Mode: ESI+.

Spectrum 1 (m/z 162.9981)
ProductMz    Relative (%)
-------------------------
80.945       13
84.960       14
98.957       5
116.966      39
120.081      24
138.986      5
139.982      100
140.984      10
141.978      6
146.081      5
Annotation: Likely inorganic or metal-containing ion. A better scan would help confirm this. RT 1.5 min.

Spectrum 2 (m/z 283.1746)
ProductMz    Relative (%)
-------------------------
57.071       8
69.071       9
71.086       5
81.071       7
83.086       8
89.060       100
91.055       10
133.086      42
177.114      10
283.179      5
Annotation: Peaks explained: 133.086 C6H13O3+, 91.055 C7H7+, 89.060 C4H9O2+. [M+H]+ of C12H26O7, probably Hexaethylene glycol, OCCOCCOCCOCCOCCOCCO. RT 1.5 min.
Chance of each structure for C12H26O7 [M+H]+: Hexaethylene glycol, OCCOCCOCCOCCOCCOCCO 88%; none of these 12%

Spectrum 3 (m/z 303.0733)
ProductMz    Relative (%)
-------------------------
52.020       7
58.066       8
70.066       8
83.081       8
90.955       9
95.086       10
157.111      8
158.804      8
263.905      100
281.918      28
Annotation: Best ion formula, uncertain: C13H16KN2O4+. This ion alone may not settle the call. Much of the strong signal is not assigned to this ion. RT 1.5 min.

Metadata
Species: Homo sapiens
Mass spectrometer: Q Exactive
Preparation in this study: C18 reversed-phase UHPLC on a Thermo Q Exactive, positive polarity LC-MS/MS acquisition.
Sample metadata: method: C18 RP-UHPLC, positive mode, Q Exactive; material: blood plasma
Project: ONR HumanStudy
